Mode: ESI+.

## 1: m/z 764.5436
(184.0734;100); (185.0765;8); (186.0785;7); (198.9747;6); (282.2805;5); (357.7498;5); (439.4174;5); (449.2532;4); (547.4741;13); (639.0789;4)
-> A weak lead: PS 34:0, C40H78NO10P, [M+H]+. A better scan would help confirm this. Estimated probability 0.57. Retention 39.7 min.
Fragment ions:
184.0734 C5H15NO4P+
282.2805 C18H36NO+
449.2532 C18H42O10P+
547.4741 C35H63O4+

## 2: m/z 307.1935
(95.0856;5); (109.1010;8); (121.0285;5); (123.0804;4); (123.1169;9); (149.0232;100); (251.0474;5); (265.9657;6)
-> Low-mass fragments fit 123.1169 C9H15+, 109.1010 C8H13+. Formula candidates: C15H31O4S+ (score 0.38, explains 56%). Retention 45.0 min.

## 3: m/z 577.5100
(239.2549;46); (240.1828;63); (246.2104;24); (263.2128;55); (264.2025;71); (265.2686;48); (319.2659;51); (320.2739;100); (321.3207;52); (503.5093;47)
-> Losses from the precursor: C2H2O3 to 503.5093. Retention 42.3 min.

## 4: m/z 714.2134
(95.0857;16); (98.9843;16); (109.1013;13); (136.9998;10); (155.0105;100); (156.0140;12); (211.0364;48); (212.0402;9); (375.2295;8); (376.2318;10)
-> Low-mass fragments fit 109.1013 C8H13+, 95.0857 C7H11+. Formula candidates: C24H46NO19P2+ (score 0.22, explains 96%); C29H42NNaO16P+ (score 0.11, explains 96%). Retention 45.6 min.

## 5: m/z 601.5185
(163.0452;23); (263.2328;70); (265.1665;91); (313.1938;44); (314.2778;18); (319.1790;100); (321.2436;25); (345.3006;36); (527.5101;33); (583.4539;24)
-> Tentative composition C39H69O4+. A better scan would help confirm this. Retention 44.4 min.

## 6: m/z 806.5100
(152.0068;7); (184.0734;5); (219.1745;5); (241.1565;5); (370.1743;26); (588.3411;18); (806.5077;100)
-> Tentatively CC(C)Cc1cc(Cn2c(=O)n(Cc3cc(CC(C)C)c(O)c(C(C)(C)C)c3)c(=O)n(Cc3cc(CC(C)C)c(O)c(C(C)(C)C)c3)c2=O)cc(C(C)(C)C)c1O or a related isomer (C48H69N3O6, [M+Na]+). Class: Benzene and substituted derivatives. Estimated probability 0.51. Retention 41.5 min.
Structure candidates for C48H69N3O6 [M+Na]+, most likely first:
Irganox 3114, CC(C)(C)c1cc(Cn2c(=O)n(Cc3cc(C(C)(C)C)c(O)c(C(C)(C)C)c3)c(=O)n(Cc3cc(C(C)(C)C)c(O)c(C(C)(C)C)c3)c2=O)cc(C(C)(C)C)c1O: 30%
CC(C)Cc1cc(Cn2c(=O)n(Cc3cc(CC(C)C)c(O)c(C(C)(C)C)c3)c(=O)n(Cc3cc(CC(C)C)c(O)c(C(C)(C)C)c3)c2=O)cc(C(C)(C)C)c1O: 3%
not listed: 67%
Fragment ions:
152.0068 C3H3N3NaO3+
184.0734 C10H11NNaO+
219.1745 C15H23O+
241.1565 C15H22NaO+
370.1743 C18H25N3NaO4+
588.3411 C33H47N3NaO5+
806.5077 C48H69N3NaO6+ precursor

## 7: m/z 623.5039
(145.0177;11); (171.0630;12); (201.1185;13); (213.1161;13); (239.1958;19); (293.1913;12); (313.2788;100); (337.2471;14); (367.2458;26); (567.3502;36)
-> Ion formula C41H67O4+; adduct and structure open. A better scan would help confirm this. Much of the strong signal is not assigned to this ion. Retention 39.6 min.

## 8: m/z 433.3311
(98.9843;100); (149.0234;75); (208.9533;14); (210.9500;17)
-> Tentative composition C27H45O4+. Much of the strong signal is not assigned to this ion. Retention 42.6 min.

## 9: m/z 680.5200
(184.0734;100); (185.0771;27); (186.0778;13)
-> Reads as inorganic or metal-containing ion. A better scan would help confirm this. Estimated probability 0.78. Retention 44.3 min.

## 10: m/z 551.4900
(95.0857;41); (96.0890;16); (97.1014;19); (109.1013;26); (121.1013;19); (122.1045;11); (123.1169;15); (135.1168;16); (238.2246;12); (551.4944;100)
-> Low-mass fragments fit 135.1168 C10H15+, 123.1169 C9H15+, 121.1013 C9H13+, 109.1013 C8H13+, 97.1014 C7H13+, 95.0857 C7H11+. Retention 40.5 min.

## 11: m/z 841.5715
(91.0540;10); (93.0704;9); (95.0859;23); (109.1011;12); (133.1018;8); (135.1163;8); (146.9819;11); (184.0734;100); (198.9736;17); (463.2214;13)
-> A weak lead: PS 39:5, C45H78NO10P, [M+NH4]+. Estimated probability 0.59. Retention 44.6 min.
Fragment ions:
91.0540 C7H7+
93.0704 C7H9+
95.0859 C7H11+
109.1011 C8H13+
133.1018 C10H13+
135.1163 C10H15+
184.0734 C5H15NO4P+
463.2214 C20H36N2O8P+

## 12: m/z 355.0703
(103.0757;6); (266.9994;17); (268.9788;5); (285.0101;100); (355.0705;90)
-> Reads as siloxane background ion. Estimated probability 0.95. Retention 43.0 min.

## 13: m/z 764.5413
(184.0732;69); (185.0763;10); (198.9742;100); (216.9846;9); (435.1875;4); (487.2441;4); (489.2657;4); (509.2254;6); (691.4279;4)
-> Probably PS 34:0, C40H78NO10P, as [M+H]+. Estimated probability 0.79. Retention 41.7 min.
Fragment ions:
184.0732 C5H15NO4P+

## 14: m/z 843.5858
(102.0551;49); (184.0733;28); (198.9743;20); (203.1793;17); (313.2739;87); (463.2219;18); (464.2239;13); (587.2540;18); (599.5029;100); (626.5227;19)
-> Low-mass fragments fit 102.0551 C4H8NO2+. Retention 43.8 min.

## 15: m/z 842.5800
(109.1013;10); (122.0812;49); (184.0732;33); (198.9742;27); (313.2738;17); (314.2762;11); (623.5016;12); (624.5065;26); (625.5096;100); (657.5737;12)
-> Low-mass fragments fit 122.0812 C4H12NO3+, 109.1013 C8H13+. Retention 40.6 min.

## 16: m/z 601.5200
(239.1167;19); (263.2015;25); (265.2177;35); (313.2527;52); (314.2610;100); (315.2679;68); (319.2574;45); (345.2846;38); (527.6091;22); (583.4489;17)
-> Tentative composition C39H69O4+. Estimated probability 0.54. Retention 43.3 min.
Fragment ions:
263.2015 C17H27O2+
265.2177 C17H29O2+
313.2527 C22H33O+
314.2610 C22H34O+•
315.2679 C22H35O+

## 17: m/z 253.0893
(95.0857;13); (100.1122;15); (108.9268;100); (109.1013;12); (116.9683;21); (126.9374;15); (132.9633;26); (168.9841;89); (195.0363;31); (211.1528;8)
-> Low-mass fragments fit 109.1013 C8H13+, 95.0857 C7H11+. Retention 39.6 min.

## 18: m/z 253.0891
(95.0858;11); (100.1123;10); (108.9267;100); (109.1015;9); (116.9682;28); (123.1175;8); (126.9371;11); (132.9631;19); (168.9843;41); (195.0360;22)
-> Low-mass fragments fit 123.1175 C9H15+, 109.1015 C8H13+, 95.0858 C7H11+. Retention 44.2 min.

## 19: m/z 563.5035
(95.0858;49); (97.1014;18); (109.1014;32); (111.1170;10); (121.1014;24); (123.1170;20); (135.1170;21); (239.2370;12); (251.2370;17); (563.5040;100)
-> Tentative composition C36H67O4+. Retention 44.2 min.
Fragment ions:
95.0858 C7H11+
97.1014 C7H13+
109.1014 C8H13+
111.1170 C8H15+
121.1014 C9H13+
123.1170 C9H15+
135.1170 C10H15+
239.2370 C16H31O+
251.2370 C17H31O+
563.5040 C36H67O4+ precursor

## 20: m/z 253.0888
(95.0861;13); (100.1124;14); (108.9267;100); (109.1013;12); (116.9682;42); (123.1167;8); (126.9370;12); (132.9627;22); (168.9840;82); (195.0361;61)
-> Low-mass fragments fit 123.1167 C9H15+, 109.1013 C8H13+, 95.0861 C7H11+. Retention 41.6 min.

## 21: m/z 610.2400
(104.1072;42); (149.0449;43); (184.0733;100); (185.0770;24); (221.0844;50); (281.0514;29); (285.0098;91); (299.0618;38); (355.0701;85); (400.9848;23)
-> Low-mass fragments fit 149.0449 C5H9O5+, 104.1072 C5H14NO+. Retention 44.7 min.

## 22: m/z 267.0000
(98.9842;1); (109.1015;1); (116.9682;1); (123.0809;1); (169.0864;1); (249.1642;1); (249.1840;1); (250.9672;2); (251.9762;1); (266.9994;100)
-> Reads as inorganic or metal-containing ion. A better scan would help confirm this. Estimated probability 0.78. Retention 39.2 min.

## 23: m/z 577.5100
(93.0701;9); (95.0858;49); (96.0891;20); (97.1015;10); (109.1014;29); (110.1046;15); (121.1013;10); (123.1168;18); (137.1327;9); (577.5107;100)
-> Low-mass fragments fit 137.1327 C10H17+, 123.1168 C9H15+, 121.1013 C9H13+, 109.1014 C8H13+, 97.1015 C7H13+, 95.0858 C7H11+, 93.0701 C7H9+. Retention 43.4 min.

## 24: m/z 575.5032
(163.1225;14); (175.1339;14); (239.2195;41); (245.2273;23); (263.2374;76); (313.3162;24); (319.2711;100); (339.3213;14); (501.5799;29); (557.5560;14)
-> Tentative composition C37H67O4+. Retention 43.9 min.

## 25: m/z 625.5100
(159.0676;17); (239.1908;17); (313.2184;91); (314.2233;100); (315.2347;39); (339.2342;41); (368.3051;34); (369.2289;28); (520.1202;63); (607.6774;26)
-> Tentative composition C41H67O4+. What was isolated is the M+2 isotope of that ion. Retention 40.6 min.

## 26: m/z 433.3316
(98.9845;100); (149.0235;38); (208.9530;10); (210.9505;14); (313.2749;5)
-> Tentative composition C27H45O4+. Much of the strong signal is not assigned to this ion. Retention 43.6 min.

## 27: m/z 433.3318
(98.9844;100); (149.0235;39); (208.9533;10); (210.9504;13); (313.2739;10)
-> Tentative composition C27H45O4+. Much of the strong signal is not assigned to this ion. Retention 44.7 min.

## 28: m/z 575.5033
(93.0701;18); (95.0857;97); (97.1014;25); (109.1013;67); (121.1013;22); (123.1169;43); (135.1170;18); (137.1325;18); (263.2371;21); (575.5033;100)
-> Tentative composition C37H67O4+. Estimated probability 0.56. Retention 40.6 min.
Fragment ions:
93.0701 C7H9+
95.0857 C7H11+
97.1014 C7H13+
109.1013 C8H13+
121.1013 C9H13+
123.1169 C9H15+
135.1170 C10H15+
137.1325 C10H17+
263.2371 C18H31O+
575.5033 C37H67O4+ precursor

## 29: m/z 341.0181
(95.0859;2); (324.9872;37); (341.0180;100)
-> Formula candidates: C10H15O9P2+ (score 0.47, explains 75%); C14H14ClN2O2S2+ (score 0.43, explains 78%). Retention 39.2 min.

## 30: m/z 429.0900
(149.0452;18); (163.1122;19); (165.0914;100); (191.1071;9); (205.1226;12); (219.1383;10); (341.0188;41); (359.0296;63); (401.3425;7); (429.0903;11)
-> Reads as siloxane background ion. Estimated probability 0.95. Retention 43.2 min.

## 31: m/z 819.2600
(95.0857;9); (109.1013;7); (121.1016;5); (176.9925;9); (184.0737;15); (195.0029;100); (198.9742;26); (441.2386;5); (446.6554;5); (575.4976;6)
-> Low-mass fragments fit 121.1016 C9H13+, 109.1013 C8H13+, 95.0857 C7H11+. Retention 43.7 min.

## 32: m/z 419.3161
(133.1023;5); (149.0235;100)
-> C26H43O4+; most likely C26H42O4 as [M+H]+. No structure assigned. Class: Benzene and substituted derivatives. Estimated probability 0.78. Retention 39.6 min.
Structure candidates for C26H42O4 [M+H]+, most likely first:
Diisononyl phthalate, CC(C)CCCCCCOC(=O)c1ccccc1C(=O)OCCCCCCC(C)C: 9%
Octyl decyl phthalate, CCCCCCCCCCOC(=O)c1ccccc1C(=O)OCCCCCCCC: 6%
2-O-(5-methylhexyl) 1-O-undecyl benzene-1,2-dicarboxylate, CCCCCCCCCCCOC(=O)c1ccccc1C(=O)OCCCCC(C)C: 5%
1-O-dodecyl 2-O-(4-methylpentyl) benzene-1,2-dicarboxylate, CCCCCCCCCCCCOC(=O)c1ccccc1C(=O)OCCCC(C)C: 5%
2-O-butan-2-yl 1-O-tetradecyl benzene-1,2-dicarboxylate, CCCCCCCCCCCCCCOC(=O)c1ccccc1C(=O)OC(C)CC: 4%
not listed: 71%
Fragment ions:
133.1023 C10H13+
149.0235 C8H5O3+

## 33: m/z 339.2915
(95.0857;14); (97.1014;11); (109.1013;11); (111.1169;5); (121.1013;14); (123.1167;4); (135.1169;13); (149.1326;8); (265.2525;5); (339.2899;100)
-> C21H39O3+; most likely C21H40O4 as [M+H-H2O]+. No structure assigned. Estimated probability 0.84. Retention 44.3 min.
Fragment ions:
95.0857 C7H11+
97.1014 C7H13+
109.1013 C8H13+
111.1169 C8H15+
121.1013 C9H13+
123.1167 C9H15+
135.1169 C10H15+
149.1326 C11H17+
265.2525 C18H33O+ (C3H6O2 lost)
339.2899 C21H39O3+ precursor

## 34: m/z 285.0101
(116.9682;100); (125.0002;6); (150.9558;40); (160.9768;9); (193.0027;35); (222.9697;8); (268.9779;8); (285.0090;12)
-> Reads as inorganic or metal-containing ion. Estimated probability 0.80. Retention 39.4 min.

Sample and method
Sample origin: Mus musculus
Acquired on: LTQ Orbitrap Velos
Sample metadata: method: lipidomics LC-MS/MS positive mode, LTQ Orbitrap Velos; time: 4 days; material: lung
Data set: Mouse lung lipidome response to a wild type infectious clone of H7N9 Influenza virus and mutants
Tags: omics, lipidomics, H7N9
